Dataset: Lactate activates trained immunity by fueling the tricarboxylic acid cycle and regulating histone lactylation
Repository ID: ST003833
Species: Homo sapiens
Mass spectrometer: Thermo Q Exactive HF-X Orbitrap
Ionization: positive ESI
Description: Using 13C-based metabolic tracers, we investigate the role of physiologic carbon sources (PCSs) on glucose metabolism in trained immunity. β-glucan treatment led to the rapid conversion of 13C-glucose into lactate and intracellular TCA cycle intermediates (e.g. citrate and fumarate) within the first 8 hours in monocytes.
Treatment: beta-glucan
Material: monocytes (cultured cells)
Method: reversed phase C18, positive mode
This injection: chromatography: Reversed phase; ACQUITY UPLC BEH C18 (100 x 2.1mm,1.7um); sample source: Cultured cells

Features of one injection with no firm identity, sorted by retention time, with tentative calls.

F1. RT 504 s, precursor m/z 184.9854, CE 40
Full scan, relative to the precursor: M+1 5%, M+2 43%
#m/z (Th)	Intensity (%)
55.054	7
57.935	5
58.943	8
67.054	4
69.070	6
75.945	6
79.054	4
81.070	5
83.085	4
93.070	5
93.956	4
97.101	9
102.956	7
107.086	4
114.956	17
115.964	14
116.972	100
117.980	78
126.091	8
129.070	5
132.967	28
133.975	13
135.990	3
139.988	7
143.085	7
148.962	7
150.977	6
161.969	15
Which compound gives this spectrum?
Likely inorganic or metal-containing ion.

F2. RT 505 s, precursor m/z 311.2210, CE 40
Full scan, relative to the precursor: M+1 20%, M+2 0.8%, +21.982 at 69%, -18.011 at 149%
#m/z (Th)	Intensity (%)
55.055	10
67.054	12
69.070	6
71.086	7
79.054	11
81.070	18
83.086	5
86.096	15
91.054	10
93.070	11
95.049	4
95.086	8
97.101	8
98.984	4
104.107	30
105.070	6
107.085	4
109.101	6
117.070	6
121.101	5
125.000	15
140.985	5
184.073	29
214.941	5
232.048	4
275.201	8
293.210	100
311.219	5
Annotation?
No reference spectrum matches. No confident formula. Losses from the precursor: H2O to 293.210. Fragments with one fitting formula: 109.101 C8H13+, 105.070 C8H9+, 104.107 C5H14NO+, 97.101 C7H13+, 95.086 C7H11+, 93.070 C7H9+, 91.054 C7H7+, 86.096 C5H12N+, 83.086 C6H11+, 81.070 C6H9+, 79.054 C6H7+, 71.086 C5H11+, 69.070 C5H9+, 67.054 C5H7+, 55.055 C4H7+. Often a marker: 104.107 (choline); isomers are possible.

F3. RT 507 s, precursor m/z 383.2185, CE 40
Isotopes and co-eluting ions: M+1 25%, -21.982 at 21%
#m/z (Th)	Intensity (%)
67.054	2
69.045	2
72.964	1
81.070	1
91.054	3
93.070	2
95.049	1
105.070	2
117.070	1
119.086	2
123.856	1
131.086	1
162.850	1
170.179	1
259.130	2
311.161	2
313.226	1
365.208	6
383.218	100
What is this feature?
Best ion formula, uncertain: C22H32NaO4+.
Assigned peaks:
m/z 67.054 C5H7+
m/z 81.070 C6H9+
m/z 91.054 C7H7+
m/z 93.070 C7H9+
m/z 95.049 C6H7O+
m/z 105.070 C8H9+
m/z 117.070 C9H9+
m/z 119.086 C9H11+
m/z 131.086 C10H11+
m/z 259.130 C14H20NaO3+
m/z 311.161 C18H24NaO3+ loss of C4H8O
m/z 365.208 C22H30NaO3+ loss of H2O
m/z 383.218 precursor

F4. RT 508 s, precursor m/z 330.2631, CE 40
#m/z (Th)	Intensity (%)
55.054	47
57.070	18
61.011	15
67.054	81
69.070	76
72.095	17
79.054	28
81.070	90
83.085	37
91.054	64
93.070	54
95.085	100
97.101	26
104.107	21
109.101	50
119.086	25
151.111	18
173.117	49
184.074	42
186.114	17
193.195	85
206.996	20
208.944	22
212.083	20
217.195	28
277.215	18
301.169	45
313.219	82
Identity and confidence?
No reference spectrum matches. Tentative formulas, best first: C18H36NO4+ (81% of fragment height). Top candidate: [M+H]+ of C18H35NO4. Assuming C18H36NO4+: fragment formulas: 277.215 C18H29O2+, 217.195 C16H25+, 193.195 C14H25+, 173.117 C9H17O3+, 151.111 C10H15O+, 119.086 C9H11+, 109.101 C8H13+, 104.107 C5H14NO+, 97.101 C7H13+, 95.085 C7H11+, 93.070 C7H9+, 91.054 C7H7+, 83.085 C6H11+, 81.070 C6H9+, 79.054 C6H7+, 69.070 C5H9+, 67.054 C5H7+, 57.070 C4H9+, 55.054 C4H7+. The spectrum may be mixed.

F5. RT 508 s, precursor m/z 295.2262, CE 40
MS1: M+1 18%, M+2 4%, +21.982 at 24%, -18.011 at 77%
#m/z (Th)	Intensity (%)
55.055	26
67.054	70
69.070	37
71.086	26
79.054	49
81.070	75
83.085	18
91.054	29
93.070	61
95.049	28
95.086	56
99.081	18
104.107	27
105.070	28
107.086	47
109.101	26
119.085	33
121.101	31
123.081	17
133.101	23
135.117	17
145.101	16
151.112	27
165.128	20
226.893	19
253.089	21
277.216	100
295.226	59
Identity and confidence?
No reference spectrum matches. No confident formula. Losses from the precursor: H2O to 277.216. Fragments with one fitting formula: 165.128 C11H17O+, 151.112 C10H15O+, 135.117 C10H15+, 133.101 C10H13+, 123.081 C8H11O+, 121.101 C9H13+, 119.085 C9H11+, 109.101 C8H13+, 107.086 C8H11+, 105.070 C8H9+, 104.107 C5H14NO+, 99.081 C6H11O+, 95.086 C7H11+, 95.049 C6H7O+, 93.070 C7H9+, 91.054 C7H7+, 83.085 C6H11+, 81.070 C6H9+, 79.054 C6H7+, 71.086 C5H11+, 69.070 C5H9+, 67.054 C5H7+, 55.055 C4H7+. Often a marker: 104.107 (choline), 91.054 (benzyl or tropylium); isomers are possible.

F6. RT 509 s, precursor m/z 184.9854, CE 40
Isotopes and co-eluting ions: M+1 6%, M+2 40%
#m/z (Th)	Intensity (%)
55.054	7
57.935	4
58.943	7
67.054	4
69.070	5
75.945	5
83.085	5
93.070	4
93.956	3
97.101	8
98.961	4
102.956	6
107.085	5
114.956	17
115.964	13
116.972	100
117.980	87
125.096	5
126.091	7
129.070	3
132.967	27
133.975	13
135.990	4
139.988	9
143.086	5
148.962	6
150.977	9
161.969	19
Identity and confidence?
Likely inorganic or metal-containing ion.

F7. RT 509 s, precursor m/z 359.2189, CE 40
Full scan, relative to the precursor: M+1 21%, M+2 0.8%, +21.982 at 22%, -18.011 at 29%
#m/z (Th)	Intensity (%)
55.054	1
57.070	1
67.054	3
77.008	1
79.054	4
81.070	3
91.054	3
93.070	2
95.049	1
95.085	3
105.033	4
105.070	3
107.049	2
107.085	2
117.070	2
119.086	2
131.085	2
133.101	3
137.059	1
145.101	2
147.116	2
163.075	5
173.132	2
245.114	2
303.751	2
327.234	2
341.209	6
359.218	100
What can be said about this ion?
Best ion formula, uncertain: C20H32NaO4+.
Assigned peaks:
m/z 55.054 C4H7+
m/z 57.070 C4H9+
m/z 67.054 C5H7+
m/z 79.054 C6H7+
m/z 81.070 C6H9+
m/z 91.054 C7H7+
m/z 93.070 C7H9+
m/z 95.049 C6H7O+
m/z 95.085 C7H11+
m/z 105.033 C7H5O+
m/z 105.070 C8H9+
m/z 107.049 C7H7O+
m/z 107.085 C8H11+
m/z 117.070 C9H9+
m/z 119.086 C9H11+
m/z 131.085 C10H11+
m/z 133.101 C10H13+
m/z 137.059 C8H9O2+
m/z 145.101 C11H13+
m/z 147.116 C11H15+
m/z 163.075 C10H11O2+
m/z 173.132 C13H17+
m/z 245.114 C13H18NaO3+
m/z 341.209 C20H30NaO3+ loss of H2O
m/z 359.218 precursor

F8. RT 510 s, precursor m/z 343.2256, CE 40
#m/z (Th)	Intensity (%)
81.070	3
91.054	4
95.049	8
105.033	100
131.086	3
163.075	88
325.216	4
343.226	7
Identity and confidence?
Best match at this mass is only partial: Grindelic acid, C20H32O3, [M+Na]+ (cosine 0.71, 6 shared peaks). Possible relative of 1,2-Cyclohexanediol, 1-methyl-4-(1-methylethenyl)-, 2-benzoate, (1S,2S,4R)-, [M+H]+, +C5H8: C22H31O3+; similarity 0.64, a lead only. Tentative formulas, best first: C22H31O3+ (97% of fragment height). Assuming C22H31O3+: peaks explained: 325.216 C22H29O2+, 163.075 C10H11O2+, 105.033 C7H5O+, 95.049 C6H7O+. The spectrum may be mixed.
